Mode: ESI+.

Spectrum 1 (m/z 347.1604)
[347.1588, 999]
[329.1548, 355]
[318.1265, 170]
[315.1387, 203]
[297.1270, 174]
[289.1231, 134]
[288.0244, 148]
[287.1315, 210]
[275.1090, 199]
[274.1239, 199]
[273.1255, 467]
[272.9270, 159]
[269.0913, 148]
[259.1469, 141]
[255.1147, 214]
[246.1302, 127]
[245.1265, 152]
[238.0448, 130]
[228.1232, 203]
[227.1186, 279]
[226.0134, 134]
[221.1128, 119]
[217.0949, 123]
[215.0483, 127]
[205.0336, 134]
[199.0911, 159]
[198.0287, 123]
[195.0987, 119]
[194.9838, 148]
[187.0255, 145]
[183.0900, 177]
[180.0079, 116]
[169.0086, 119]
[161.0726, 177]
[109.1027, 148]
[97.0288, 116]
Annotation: Best ion formula, uncertain: C18H23N2O5+. A better scan would help confirm this. Retention time: 2.9 min.

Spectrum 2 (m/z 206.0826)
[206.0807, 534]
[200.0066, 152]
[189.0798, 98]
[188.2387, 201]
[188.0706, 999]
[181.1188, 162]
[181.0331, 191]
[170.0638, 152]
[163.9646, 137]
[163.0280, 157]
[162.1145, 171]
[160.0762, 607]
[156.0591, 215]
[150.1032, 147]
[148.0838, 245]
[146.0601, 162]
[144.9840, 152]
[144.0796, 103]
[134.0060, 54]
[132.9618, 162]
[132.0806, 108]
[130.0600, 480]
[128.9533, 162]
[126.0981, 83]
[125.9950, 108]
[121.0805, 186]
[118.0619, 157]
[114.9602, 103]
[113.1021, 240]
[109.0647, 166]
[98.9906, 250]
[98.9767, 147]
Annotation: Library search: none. Formula: undetermined. Mass differences fit CH2O2 to 160.0762. Small ions: 132.0806 C9H10N+, 109.0647 C7H9O+. Retention time: 3.0 min.

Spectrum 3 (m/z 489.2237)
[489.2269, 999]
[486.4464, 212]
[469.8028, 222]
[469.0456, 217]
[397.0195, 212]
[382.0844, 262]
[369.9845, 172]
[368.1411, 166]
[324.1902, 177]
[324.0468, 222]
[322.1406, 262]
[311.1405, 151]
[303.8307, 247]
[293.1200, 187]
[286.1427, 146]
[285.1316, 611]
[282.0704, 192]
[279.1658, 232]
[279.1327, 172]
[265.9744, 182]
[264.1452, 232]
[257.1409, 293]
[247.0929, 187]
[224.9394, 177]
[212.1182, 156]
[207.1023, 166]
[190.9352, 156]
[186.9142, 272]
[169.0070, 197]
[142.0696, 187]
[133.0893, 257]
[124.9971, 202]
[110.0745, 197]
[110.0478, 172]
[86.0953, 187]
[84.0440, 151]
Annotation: Best ion formula, uncertain: C26H29N6O4+. A better scan would help confirm this. Retention time: 3.0 min.

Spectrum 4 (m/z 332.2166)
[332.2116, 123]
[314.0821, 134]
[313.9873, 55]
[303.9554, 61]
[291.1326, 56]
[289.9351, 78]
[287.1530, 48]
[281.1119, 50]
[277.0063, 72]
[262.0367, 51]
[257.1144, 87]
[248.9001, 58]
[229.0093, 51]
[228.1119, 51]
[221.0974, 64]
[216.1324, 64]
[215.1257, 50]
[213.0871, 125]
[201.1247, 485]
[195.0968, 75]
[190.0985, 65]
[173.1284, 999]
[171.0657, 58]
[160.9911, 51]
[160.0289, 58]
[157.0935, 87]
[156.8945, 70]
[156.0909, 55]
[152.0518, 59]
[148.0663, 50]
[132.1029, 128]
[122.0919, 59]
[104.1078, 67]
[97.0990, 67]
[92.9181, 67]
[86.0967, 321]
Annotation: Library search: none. Formula: undetermined. Small ions: 173.1284 C8H17N2O2+, 171.0657 C8H11O4+, 86.0967 C5H12N+. Commonly read as 86.0967 (leucine or isoleucine immonium), though other structures fit. Retention time: 3.0 min.

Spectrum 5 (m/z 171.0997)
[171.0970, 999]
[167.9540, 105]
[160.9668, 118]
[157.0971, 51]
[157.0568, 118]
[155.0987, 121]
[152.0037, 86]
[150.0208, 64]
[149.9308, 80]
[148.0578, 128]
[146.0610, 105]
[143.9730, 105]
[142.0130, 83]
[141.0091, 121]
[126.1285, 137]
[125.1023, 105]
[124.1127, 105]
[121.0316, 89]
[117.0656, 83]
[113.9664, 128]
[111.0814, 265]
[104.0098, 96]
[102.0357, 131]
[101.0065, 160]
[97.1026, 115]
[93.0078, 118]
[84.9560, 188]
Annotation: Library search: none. Formula: undetermined. Small ions: 157.0971 C7H13N2O2+, 117.0656 C4H9N2O2+. Retention time: 3.0 min.

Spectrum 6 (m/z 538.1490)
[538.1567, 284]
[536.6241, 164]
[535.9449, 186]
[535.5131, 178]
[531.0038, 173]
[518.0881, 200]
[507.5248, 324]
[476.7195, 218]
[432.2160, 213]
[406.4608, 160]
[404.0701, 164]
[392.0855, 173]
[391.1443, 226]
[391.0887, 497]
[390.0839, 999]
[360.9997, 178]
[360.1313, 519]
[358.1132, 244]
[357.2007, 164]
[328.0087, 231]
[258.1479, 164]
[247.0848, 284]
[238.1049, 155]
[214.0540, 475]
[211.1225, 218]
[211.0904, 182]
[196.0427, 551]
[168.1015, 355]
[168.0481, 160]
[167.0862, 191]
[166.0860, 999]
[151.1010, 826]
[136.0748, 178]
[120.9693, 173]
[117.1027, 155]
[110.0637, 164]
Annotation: Tentatively COc1ccc2nc(S(=O)Cc3ncc(COC4OC(C(=O)O)C(O)C(O)C4O)c(OC)c3C)[nH]c2c1 or a related isomer (C23H27N3O10S, [M+H]+). A better scan would help confirm this. Retention time: 3.0 min.
Chance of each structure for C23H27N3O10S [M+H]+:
37% COc1ccc2nc(S(=O)Cc3ncc(COC4OC(C(=O)O)C(O)C(O)C4O)c(OC)c3C)[nH]c2c1
63% none of these
Peak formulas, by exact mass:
m/z 404.0701 C21H14N3O4S+
m/z 391.1443 C20H25NO5S+•
m/z 360.1313 C18H20N2O6+•
m/z 358.1132 C15H20NO9+
m/z 247.0848 C13H13NO4+•
m/z 214.0540 C9H12NO3S+
m/z 211.1225 C14H15N2+
m/z 211.0904 C10H15N2OS+
m/z 196.0427 C9H10NO2S+
m/z 168.1015 C9H14NO2+
m/z 168.0481 C8H10NOS+
m/z 167.0862 C13H11+
m/z 166.0860 C9H12NO2+
m/z 117.1027 C5H13N2O+

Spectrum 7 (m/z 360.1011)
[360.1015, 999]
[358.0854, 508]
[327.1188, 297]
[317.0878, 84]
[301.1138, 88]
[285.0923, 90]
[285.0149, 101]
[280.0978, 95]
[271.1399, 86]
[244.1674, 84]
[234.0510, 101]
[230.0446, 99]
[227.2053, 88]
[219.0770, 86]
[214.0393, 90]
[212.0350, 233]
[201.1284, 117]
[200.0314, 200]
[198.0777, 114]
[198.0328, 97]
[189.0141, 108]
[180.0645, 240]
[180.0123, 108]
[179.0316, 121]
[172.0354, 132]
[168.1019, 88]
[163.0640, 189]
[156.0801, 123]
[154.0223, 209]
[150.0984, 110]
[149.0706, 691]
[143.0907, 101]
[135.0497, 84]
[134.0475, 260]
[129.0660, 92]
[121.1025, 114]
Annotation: Composition C17H18N3O4S+; not identified further. A better scan would help confirm this. Retention time: 3.0 min.

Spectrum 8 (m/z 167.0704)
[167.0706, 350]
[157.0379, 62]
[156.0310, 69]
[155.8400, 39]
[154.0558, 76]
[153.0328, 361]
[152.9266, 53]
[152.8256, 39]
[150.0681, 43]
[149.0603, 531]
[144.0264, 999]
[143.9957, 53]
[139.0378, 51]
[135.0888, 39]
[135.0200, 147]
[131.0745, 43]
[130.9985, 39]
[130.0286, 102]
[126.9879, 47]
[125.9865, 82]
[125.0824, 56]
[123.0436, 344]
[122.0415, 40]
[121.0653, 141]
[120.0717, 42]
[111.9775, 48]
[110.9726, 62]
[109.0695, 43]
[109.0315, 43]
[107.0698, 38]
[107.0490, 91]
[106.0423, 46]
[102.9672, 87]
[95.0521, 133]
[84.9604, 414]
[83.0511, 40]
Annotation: C9H11O3+; most likely C9H10O3 as [M+H]+. No structure assigned. Much of the strong signal is not assigned to this ion. Retention time: 3.1 min.

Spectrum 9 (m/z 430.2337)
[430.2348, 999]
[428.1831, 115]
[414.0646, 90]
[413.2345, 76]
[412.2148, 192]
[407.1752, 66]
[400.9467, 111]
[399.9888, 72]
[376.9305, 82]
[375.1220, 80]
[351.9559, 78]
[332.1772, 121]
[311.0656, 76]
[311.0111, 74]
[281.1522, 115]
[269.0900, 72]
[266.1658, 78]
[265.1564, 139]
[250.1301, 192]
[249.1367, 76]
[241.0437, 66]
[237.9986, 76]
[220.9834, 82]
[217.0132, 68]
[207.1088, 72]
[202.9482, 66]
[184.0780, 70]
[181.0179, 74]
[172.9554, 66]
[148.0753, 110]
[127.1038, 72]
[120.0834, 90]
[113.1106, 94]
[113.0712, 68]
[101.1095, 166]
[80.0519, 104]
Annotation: Best ion formula, uncertain: C23H32N3O5+. A better scan would help confirm this. Retention time: 3.1 min.

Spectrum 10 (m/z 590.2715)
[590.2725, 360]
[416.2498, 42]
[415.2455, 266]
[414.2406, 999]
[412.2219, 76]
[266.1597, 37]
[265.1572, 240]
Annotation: Tentatively Cc1cccc(C)c1NC(=O)CN1CCN(CC(O)COc2ccccc2OC2OC(C(=O)O)C(O)C(O)C2O)CC1 or a related isomer (C29H39N3O10, [M+H]+). Retention time: 3.1 min.
Chance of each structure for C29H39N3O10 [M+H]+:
61% Cc1cccc(C)c1NC(=O)CN1CCN(CC(O)COc2ccccc2OC2OC(C(=O)O)C(O)C(O)C2O)CC1
3% Cc1cccc(C)c1NC(=O)CN1CCN(CC(COc2ccccc2O)OC2OC(C(=O)O)C(O)C(O)C2O)CC1 (in silico)
36% none of these
Peak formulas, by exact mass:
m/z 590.2725 C29H40N3O10+ (precursor)
m/z 265.1572 C17H19N3+•

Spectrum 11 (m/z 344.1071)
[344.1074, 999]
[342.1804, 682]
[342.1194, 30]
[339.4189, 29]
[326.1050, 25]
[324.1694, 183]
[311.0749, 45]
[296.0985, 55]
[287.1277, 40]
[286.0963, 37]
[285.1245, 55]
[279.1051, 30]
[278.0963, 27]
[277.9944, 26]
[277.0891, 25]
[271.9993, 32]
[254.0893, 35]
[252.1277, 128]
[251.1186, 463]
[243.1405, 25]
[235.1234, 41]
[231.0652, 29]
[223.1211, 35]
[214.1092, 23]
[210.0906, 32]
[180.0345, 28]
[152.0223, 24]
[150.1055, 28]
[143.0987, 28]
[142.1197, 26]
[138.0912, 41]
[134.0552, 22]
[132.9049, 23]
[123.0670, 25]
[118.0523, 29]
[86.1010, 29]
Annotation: Composition C17H18N3O3S+; not identified further. A better scan would help confirm this. Retention time: 3.2 min.

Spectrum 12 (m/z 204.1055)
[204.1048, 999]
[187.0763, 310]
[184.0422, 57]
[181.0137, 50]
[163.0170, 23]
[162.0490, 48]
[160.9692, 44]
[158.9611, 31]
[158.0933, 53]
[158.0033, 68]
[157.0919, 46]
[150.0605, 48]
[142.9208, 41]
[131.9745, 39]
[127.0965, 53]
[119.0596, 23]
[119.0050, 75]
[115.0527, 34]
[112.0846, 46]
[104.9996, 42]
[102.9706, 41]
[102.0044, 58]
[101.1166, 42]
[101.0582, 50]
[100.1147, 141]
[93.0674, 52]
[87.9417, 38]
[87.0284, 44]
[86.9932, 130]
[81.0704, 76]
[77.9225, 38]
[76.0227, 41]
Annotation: Best ion formula, uncertain: C9H18NO2S+. Retention time: 3.2 min.

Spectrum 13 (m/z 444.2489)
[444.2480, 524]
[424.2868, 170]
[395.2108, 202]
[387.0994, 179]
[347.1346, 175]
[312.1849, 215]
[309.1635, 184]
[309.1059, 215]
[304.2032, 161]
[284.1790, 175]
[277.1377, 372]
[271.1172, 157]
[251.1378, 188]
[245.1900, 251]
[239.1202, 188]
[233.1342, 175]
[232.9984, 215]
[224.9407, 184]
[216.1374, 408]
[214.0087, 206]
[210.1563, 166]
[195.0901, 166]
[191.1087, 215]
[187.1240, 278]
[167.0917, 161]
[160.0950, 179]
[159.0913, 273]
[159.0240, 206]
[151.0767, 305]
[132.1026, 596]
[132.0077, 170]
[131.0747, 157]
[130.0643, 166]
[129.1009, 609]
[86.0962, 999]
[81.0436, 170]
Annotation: Best ion formula, uncertain: C24H34N3O5+. A better scan would help confirm this. Retention time: 3.2 min.

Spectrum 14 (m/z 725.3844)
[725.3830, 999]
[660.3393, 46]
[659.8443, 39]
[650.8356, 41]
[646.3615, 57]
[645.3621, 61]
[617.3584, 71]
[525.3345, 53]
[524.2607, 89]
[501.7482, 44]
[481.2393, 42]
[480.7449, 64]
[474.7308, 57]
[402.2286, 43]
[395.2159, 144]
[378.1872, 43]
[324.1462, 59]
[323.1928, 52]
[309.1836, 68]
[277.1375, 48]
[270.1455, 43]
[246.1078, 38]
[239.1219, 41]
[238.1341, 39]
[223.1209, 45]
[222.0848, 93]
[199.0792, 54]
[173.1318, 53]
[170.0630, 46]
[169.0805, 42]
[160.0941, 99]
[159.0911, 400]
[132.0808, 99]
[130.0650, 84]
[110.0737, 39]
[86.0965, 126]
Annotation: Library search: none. Formula: undetermined. Small ions: 132.0808 C9H10N+, 130.0650 C9H8N+, 86.0965 C5H12N+. Commonly read as 130.0650 (indole methylene), 86.0965 (leucine or isoleucine immonium), though other structures fit. Retention time: 3.2 min.

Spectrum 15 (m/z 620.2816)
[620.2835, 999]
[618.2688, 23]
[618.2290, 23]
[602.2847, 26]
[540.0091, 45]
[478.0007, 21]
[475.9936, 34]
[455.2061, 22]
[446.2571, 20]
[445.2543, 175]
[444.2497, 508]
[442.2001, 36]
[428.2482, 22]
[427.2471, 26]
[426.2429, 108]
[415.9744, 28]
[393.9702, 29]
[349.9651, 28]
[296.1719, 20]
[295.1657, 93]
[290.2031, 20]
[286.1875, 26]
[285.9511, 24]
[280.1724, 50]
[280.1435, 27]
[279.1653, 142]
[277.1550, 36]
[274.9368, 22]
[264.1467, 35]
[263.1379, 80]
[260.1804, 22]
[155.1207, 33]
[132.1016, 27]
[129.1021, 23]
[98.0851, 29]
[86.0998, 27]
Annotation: Best ion formula, uncertain: C30H42N3O11+. Retention time: 3.3 min.
Peak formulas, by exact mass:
m/z 620.2835 C30H42N3O11+ (precursor)
m/z 455.2061 C26H31O7+
m/z 444.2497 C24H34N3O5+
m/z 426.2429 C29H32NO2+
m/z 295.1657 C15H23N2O4+
m/z 277.1550 C15H21N2O3+
m/z 132.1016 C6H14NO2+
m/z 129.1021 C6H13N2O+

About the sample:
Species: Homo sapiens
Acquired on: maXis 4G
Preparation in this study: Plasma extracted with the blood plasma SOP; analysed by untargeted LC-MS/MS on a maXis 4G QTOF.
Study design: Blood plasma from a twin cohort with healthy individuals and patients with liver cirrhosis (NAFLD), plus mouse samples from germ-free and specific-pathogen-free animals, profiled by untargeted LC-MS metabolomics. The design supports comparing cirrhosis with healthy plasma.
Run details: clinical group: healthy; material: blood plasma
Dataset: Nobel twin study blood plasma
Keywords: blood, serum, twins, NAFLD, Cirrhosis
Repository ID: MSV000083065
